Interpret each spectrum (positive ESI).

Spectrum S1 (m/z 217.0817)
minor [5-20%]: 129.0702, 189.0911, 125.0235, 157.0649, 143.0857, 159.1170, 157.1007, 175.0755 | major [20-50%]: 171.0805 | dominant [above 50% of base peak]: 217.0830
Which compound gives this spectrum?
Fragments with one fitting formula: 125.0235 C6H5O3+. Formula: undetermined. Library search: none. Retention time: 227 s.

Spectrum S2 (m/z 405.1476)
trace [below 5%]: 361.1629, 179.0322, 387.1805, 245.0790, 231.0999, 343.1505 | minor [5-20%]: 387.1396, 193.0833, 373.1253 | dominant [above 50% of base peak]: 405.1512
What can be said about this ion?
Formula: undetermined. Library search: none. Retention time: 213 s.

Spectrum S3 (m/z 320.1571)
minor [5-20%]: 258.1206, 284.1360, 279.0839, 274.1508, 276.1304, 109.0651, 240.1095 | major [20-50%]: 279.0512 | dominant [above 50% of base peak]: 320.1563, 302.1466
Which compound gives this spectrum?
Neutral losses: H2O to 302.1466, 2 H2O to 284.1360. Fragments with one fitting formula: 109.0651 C7H9O+. Formula: undetermined. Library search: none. Retention time: 226 s.

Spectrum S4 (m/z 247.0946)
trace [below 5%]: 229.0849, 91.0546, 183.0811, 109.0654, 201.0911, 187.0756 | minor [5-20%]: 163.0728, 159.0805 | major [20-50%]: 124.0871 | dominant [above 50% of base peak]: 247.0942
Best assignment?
Tentative composition C12H16NaO4+. Another ion of the same compound would help confirm this. (p = 0.78). Retention time: 196 s.
Peaks: 247.0942 = C12H16NaO4+ precursor; 229.0849 = C12H14NaO3+ (loss of H2O); 187.0756 = C12H11O2+ (loss of H5NaO2); 163.0728 = C8H12NaO2+ (loss of C4H4O2); 159.0805 = C11H11O+ (loss of CH5NaO3); 109.0654 = C7H9O+ (loss of C5H7NaO3); 91.0546 = C7H7+ (loss of C5H9NaO4)

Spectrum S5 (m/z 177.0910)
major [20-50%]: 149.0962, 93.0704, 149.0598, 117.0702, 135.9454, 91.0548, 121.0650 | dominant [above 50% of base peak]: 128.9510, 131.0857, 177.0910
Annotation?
Ion formula C11H13O2+; adduct and structure open. (p = 0.99). Retention time: 178 s.
Peaks: 177.0910 = C11H13O2+ precursor; 149.0962 = C10H13O+ (loss of CO); 149.0598 = C9H9O2+ (loss of C2H4); 131.0857 = C10H11+ (loss of CH2O2); 121.0650 = C8H9O+ (loss of C3H4O); 117.0702 = C9H9+ (loss of C2H4O2); 93.0704 = C7H9+ (loss of C4H4O2); 91.0548 = C7H7+ (loss of C4H6O2)

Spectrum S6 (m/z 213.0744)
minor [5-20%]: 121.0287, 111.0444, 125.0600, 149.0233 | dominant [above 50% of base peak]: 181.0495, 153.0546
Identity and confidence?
Ion C10H13O5+, likely [M+H]+ of C10H12O5; structure open. (p = 0.86). Retention time: 235 s.
Peaks: 181.0495 = C9H9O4+ (loss of CH4O); 153.0546 = C8H9O3+ (loss of C2H4O2); 149.0233 = C8H5O3+ (loss of C2H8O2); 125.0600 = C7H9O2+ (loss of C3H4O3); 121.0287 = C7H5O2+ (loss of C3H8O3); 111.0444 = C6H7O2+ (loss of C4H6O3)

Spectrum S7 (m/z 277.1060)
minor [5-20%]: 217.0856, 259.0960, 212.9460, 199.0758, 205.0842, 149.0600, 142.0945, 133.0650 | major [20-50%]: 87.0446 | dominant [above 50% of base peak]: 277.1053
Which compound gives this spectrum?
Neutral losses: H2O to 259.0960, C2H4O2 to 217.0856. Tentative formulas, best first: C15H17O5+ (score 0.86, explains 76%). If right, neutral C15H16O5, [M+H]+. Assuming C15H17O5+: peaks explained: 259.0960 C15H15O4+, 217.0856 C13H13O3+, 199.0758 C13H11O2+, 149.0600 C9H9O2+, 133.0650 C9H9O+, 87.0446 C4H7O2+. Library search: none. Retention time: 212 s.

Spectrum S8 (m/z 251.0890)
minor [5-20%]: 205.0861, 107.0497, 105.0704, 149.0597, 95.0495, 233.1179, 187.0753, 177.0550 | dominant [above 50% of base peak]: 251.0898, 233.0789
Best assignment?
Tentative composition C11H16NaO5+. (p = 0.83). Retention time: 193 s.
Peaks: 251.0898 = C11H16NaO5+ precursor; 233.0789 = C11H14NaO4+ (loss of H2O); 177.0550 = C10H9O3+ (loss of CH7NaO2); 149.0597 = C9H9O2+ (loss of C2H7NaO3); 107.0497 = C7H7O+ (loss of C4H9NaO4); 105.0704 = C8H9+ (loss of C3H7NaO5); 95.0495 = C6H7O+ (loss of C5H9NaO4)

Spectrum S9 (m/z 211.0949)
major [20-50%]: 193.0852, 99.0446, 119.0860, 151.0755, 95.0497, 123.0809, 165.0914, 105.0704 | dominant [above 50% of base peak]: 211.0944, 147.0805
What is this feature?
Tentative composition C9H16NaO4+. This spectrum alone may not be enough to confirm it. (p = 0.71). Retention time: 181 s.
Ranked candidates for C9H16O4 [M+Na]+: Azelaic acid, O=C(O)CCCCCCCC(=O)O (19%); Eucommiol, OCCC1C(CO)=C(CO)CC1O (3%); none of these (78%)
Peaks: 211.0944 = C9H16NaO4+ precursor; 151.0755 = C9H11O2+ (loss of H5NaO2); 123.0809 = C8H11O+ (loss of CH5NaO3); 119.0860 = C9H11+ (loss of H5NaO4); 105.0704 = C8H9+ (loss of CH7NaO4); 99.0446 = C5H7O2+ (loss of C4H9NaO2); 95.0497 = C6H7O+ (loss of C3H9NaO3)

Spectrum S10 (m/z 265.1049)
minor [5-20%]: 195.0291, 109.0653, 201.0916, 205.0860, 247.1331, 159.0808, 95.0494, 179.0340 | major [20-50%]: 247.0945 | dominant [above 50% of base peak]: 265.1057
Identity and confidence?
Ion C12H18NaO5+, likely [M+Na]+ of C12H18O5; structure open. (p = 0.73). Retention time: 217 s.
Peaks: 265.1057 = C12H18NaO5+ precursor; 247.0945 = C12H16NaO4+ (loss of H2O); 205.0860 = C12H13O3+ (loss of H5NaO2); 159.0808 = C11H11O+ (loss of CH7NaO4); 109.0653 = C7H9O+ (loss of C5H9NaO4); 95.0494 = C6H7O+ (loss of C6H11NaO4)

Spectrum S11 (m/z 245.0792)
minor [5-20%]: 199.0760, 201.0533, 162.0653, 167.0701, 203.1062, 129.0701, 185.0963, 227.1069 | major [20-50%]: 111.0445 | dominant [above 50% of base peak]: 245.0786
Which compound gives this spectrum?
Tentative composition C12H14NaO4+. Another ion of the same compound would help confirm this. (p = 0.55). Retention time: 208 s.
Peaks: 245.0786 = C12H14NaO4+ precursor; 201.0533 = C10H10NaO3+ (loss of C2H4O); 167.0701 = C9H11O3+ (loss of C3H3NaO); 129.0701 = C10H9+ (loss of C2H5NaO4); 111.0445 = C6H7O2+ (loss of C6H7NaO2)

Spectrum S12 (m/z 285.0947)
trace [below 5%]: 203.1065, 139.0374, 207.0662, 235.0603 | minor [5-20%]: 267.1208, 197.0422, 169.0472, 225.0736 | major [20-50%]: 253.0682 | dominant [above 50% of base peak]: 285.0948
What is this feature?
Tentative composition C11H18NaO7+. (p = 0.75). Retention time: 200 s.
Peaks: 285.0948 = C11H18NaO7+ precursor; 253.0682 = C10H14NaO6+ (loss of CH4O); 225.0736 = C9H14NaO5+ (loss of C2H4O2); 207.0662 = C11H11O4+ (loss of H7NaO3); 197.0422 = C7H10NaO5+ (loss of C4H8O2); 169.0472 = C6H10NaO4+ (loss of C5H8O3); 139.0374 = C5H8NaO3+ (loss of C6H10O4)

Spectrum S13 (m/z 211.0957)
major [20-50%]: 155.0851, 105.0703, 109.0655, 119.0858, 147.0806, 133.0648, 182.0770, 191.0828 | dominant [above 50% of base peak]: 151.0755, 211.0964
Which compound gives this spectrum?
Ion formula C11H15O4+; adduct and structure open. This scan alone may not settle the call. (p = 0.93). Retention time: 221 s.
Peaks: 211.0964 = C11H15O4+ precursor; 151.0755 = C9H11O2+ (loss of C2H4O2); 147.0806 = C10H11O+ (loss of CH2O2 + H2O); 133.0648 = C9H9O+ (loss of C2H6O3); 119.0858 = C9H11+ (loss of C2H4O4); 109.0655 = C7H9O+ (loss of C4H6O3); 105.0703 = C8H9+ (loss of C3H6O4)

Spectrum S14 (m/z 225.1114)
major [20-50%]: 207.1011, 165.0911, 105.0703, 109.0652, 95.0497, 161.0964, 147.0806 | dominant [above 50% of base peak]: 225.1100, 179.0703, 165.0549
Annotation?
Neutral losses: H2O to 207.1011, C2H6O to 179.0703, C2H4O2 to 165.0911, CH2O2 + H2O to 161.0964. Tentative formulas, best first: C12H17O4+ (score 0.89, explains 87%). If right, neutral C12H16O4, [M+H]+. Assuming C12H17O4+: peaks explained: 207.1011 C12H15O3+, 179.0703 C10H11O3+, 165.0911 C10H13O2+, 165.0549 C9H9O3+, 161.0964 C11H13O+, 147.0806 C10H11O+, 109.0652 C7H9O+, 105.0703 C8H9+, 95.0497 C6H7O+. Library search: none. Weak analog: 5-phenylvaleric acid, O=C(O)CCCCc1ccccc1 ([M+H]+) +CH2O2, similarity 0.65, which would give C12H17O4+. Retention time: 190 s.

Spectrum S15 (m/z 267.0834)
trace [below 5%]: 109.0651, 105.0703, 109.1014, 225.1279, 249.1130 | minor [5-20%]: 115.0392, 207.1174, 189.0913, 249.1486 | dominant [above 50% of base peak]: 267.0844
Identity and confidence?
Tentative composition C11H16NaO6+. Another ion of the same compound would help confirm this. (p = 0.88). Retention time: 235 s.
Peaks: 267.0844 = C11H16NaO6+ precursor; 115.0392 = C5H7O3+ (loss of C6H9NaO3); 109.1014 = C8H13+ (loss of C3H3NaO6); 109.0651 = C7H9O+ (loss of C4H7NaO5); 105.0703 = C8H9+ (loss of C3H7NaO6)

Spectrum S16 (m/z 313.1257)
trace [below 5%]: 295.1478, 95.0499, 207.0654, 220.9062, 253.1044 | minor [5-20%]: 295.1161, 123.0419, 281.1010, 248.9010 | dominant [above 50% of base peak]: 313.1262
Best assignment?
Tentative composition C13H22NaO7+. (p = 0.90). Retention time: 184 s.
Peaks: 313.1262 = C13H22NaO7+ precursor; 295.1161 = C13H20NaO6+ (loss of H2O); 281.1010 = C12H18NaO6+ (loss of CH4O); 253.1044 = C11H18NaO5+ (loss of C2H4O2); 207.0654 = C11H11O4+ (loss of C2H11NaO3); 123.0419 = C5H8NaO2+ (loss of C8H14O5); 95.0499 = C6H7O+

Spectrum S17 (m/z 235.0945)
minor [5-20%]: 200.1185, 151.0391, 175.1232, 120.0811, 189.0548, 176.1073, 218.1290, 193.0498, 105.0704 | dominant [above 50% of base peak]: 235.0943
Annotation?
Fragments with one fitting formula: 105.0704 C8H9+. Formula: undetermined. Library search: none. Retention time: 172 s.

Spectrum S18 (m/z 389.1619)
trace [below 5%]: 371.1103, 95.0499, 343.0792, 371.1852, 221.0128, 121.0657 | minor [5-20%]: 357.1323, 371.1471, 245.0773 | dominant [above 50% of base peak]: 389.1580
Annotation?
Fragments with one fitting formula: 121.0657 C8H9O+, 95.0499 C6H7O+. Formula: undetermined. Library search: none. Retention time: 223 s.

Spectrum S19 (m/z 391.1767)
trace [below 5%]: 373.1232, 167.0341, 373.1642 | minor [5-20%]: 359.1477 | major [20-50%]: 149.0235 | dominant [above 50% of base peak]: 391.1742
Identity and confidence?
Ion C21H27O7+, likely [M+H]+ of C21H26O7; structure open. This scan alone may not settle the call. (p = 0.82). Retention time: 217 s.
Ranked candidates for C21H26O7 [M+H]+: Salvinorin B, COC(=O)C1CC(O)C(=O)C2C1(C)CCC1C(=O)OC(c3ccoc3)CC12C (39%); COC1=CC(O)C2CC3OC(=O)CC4C(C)=C(OC)C(=O)C(C2(C)C1=O)C34C (7%); COC1=C(C)C2C(O)C(=O)OC3CC4C(C)C=C(O)C(=O)C4(C)C(C1=O)C32C (5%); none of these (49%)
Peaks: 391.1742 = C21H27O7+ precursor; 373.1642 = C21H25O6+ (loss of H2O); 167.0341 = C8H7O4+; 149.0235 = C8H5O3+

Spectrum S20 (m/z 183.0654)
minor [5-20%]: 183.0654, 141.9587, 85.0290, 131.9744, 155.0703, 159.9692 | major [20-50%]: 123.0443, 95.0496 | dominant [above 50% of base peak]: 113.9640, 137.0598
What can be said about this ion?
Ion formula C9H11O4+; adduct and structure open. (p = 1.00). Retention time: 198 s.
Peaks: 183.0654 = C9H11O4+ precursor; 155.0703 = C8H11O3+ (loss of CO); 137.0598 = C8H9O2+ (loss of CH2O2); 123.0443 = C7H7O2+ (loss of C2H4O2); 95.0496 = C6H7O+ (loss of C3H4O3); 85.0290 = C4H5O2+ (loss of C5H6O2)

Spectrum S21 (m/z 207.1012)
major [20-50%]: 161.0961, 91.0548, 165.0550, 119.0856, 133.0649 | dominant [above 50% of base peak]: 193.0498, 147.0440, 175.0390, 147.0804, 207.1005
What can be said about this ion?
Ion formula C12H15O3+; adduct and structure open. (p = 0.99). Retention time: 178 s.
Peaks: 207.1005 = C12H15O3+ precursor; 165.0550 = C9H9O3+ (loss of C3H6); 161.0961 = C11H13O+ (loss of CH2O2); 147.0804 = C10H11O+ (loss of C2H4O2); 147.0440 = C9H7O2+ (loss of C3H8O); 133.0649 = C9H9O+ (loss of C3H6O2); 119.0856 = C9H11+ (loss of C3H4O3); 91.0548 = C7H7+ (loss of C5H8O3)

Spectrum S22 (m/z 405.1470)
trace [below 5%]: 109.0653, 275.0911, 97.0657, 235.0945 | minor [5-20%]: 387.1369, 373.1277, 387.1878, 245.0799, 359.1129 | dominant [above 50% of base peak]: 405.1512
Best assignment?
Neutral losses: H2O to 387.1369. Fragments with one fitting formula: 109.0653 C7H9O+, 97.0657 C6H9O+. Formula: undetermined. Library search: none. Retention time: 234 s.

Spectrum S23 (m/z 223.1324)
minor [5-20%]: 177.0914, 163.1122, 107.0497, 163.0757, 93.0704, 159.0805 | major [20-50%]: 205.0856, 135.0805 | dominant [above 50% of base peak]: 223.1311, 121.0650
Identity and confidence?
Neutral losses: C2H6O to 177.0914, C2H4O2 to 163.1122. Fragments with one fitting formula: 163.1122 C11H15O+, 121.0650 C8H9O+, 107.0497 C7H7O+, 93.0704 C7H9+. Formula: undetermined. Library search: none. Retention time: 215 s.

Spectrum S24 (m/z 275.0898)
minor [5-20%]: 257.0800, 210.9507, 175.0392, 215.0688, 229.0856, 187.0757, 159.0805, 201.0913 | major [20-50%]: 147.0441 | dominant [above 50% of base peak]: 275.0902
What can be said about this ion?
Neutral losses: H2O to 257.0800, CH2O2 to 229.0856, C2H4O2 to 215.0688. Formula: undetermined. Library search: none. Retention time: 215 s.

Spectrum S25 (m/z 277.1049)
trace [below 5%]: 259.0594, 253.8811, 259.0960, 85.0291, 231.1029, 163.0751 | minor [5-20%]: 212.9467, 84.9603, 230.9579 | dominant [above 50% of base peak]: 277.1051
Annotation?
Ion formula C13H18NaO5+; adduct and structure open. Another ion of the same compound would help confirm this. Retention time: 180 s.

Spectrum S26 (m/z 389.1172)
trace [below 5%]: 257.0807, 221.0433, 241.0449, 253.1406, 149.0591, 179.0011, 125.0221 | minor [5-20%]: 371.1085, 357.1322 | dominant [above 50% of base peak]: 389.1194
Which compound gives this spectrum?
Neutral losses: H2O to 371.1085. Formula: undetermined. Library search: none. Retention time: 211 s.

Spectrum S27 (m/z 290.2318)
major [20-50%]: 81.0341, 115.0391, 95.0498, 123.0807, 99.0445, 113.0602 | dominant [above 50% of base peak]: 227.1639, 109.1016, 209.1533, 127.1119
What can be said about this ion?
Ion C15H32NO4+, likely [M+NH4]+ of C15H28O4; structure open. This scan alone may not settle the call. (p = 0.78). Retention time: 211 s.
Peaks: 227.1639 = C13H23O3+ (loss of C2H9NO); 209.1533 = C13H21O2+ (loss of C2H11NO2); 127.1119 = C8H15O+ (loss of C7H17NO3); 123.0807 = C8H11O+ (loss of C7H21NO3); 115.0391 = C5H7O3+ (loss of C10H25NO); 113.0602 = C6H9O2+ (loss of C9H23NO2); 109.1016 = C8H13+ (loss of C7H19NO4); 99.0445 = C5H7O2+ (loss of C10H25NO2); 95.0498 = C6H7O+ (loss of C9H25NO3); 81.0341 = C5H5O+

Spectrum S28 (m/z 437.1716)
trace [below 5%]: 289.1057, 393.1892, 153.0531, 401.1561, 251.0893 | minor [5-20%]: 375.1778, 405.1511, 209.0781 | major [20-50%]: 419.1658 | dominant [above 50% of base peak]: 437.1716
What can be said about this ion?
Formula: undetermined. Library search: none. Retention time: 232 s.

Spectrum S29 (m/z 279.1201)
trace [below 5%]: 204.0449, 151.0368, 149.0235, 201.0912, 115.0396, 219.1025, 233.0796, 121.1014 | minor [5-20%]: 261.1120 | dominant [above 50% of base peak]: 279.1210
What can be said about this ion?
Tentative composition C13H20NaO5+. (p = 0.57). Retention time: 228 s.
Peaks: 279.1210 = C13H20NaO5+ precursor; 233.0796 = C11H14NaO4+ (loss of C2H6O); 219.1025 = C13H15O3+ (loss of H5NaO2); 201.0912 = C13H13O2+ (loss of H7NaO3); 151.0368 = C6H8NaO3+ (loss of C7H12O2); 149.0235 = C8H5O3+ (loss of C5H15NaO2); 121.1014 = C9H13+ (loss of C4H7NaO5); 115.0396 = C5H7O3+ (loss of C8H13NaO2)

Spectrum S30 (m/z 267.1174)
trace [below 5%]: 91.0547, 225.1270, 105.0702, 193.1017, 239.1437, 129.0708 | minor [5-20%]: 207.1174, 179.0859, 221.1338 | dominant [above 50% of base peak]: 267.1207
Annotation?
Fragments with one fitting formula: 129.0708 C10H9+, 105.0702 C8H9+, 91.0547 C7H7+. Commonly read as 91.0547 (benzyl or tropylium), though other structures fit. Formula: undetermined. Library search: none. Retention time: 234 s.

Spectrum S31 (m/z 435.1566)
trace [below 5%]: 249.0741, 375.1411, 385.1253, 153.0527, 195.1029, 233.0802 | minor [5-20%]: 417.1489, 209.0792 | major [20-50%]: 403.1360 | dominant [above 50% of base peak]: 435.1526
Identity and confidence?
Formula: undetermined. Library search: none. Retention time: 227 s.

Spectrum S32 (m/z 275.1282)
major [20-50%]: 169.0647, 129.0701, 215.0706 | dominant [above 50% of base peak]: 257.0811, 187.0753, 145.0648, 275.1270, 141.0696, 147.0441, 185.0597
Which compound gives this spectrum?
Ion formula C16H19O4+; adduct and structure open. (p = 0.97). Retention time: 205 s.
Peaks: 275.1270 = C16H19O4+ precursor; 215.0706 = C13H11O3+ (loss of C3H8O); 187.0753 = C12H11O2+ (loss of C4H8O2); 185.0597 = C12H9O2+ (loss of C4H10O2); 169.0647 = C12H9O+ (loss of C4H10O3); 147.0441 = C9H7O2+ (loss of C7H12O2); 145.0648 = C10H9O+ (loss of C6H10O3); 141.0696 = C11H9+ (loss of C5H10O4); 129.0701 = C10H9+ (loss of C6H10O4)

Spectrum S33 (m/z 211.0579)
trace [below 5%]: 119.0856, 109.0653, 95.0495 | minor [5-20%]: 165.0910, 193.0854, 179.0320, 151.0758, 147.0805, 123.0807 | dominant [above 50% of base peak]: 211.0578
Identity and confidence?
Neutral losses: CH4O to 179.0320. Fragments with one fitting formula: 109.0653 C7H9O+, 95.0495 C6H7O+. Formula: undetermined. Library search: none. Retention time: 189 s.

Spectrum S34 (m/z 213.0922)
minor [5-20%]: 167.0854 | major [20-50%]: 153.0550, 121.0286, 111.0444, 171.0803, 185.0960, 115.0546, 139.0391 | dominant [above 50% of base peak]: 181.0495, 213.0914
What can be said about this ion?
Ion formula C14H13O2+; adduct and structure open. (p = 1.00). Retention time: 234 s.
Peaks: 213.0914 = C14H13O2+ precursor; 185.0960 = C13H13O+ (loss of CO); 171.0803 = C12H11O+ (loss of C2H2O); 167.0854 = C13H11+ (loss of CH2O2); 121.0286 = C7H5O2+ (loss of C7H8); 115.0546 = C9H7+ (loss of C5H6O2); 111.0444 = C6H7O2+ (loss of C8H6)

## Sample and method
Species: Stachytarpheta cayennensis
MS platform: Q Exactive
Latitude and longitude as deposited: 21.64 N, 158.07 W
Method: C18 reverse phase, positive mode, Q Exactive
Extract: methanol-water (4:1)
Material: plant
Project: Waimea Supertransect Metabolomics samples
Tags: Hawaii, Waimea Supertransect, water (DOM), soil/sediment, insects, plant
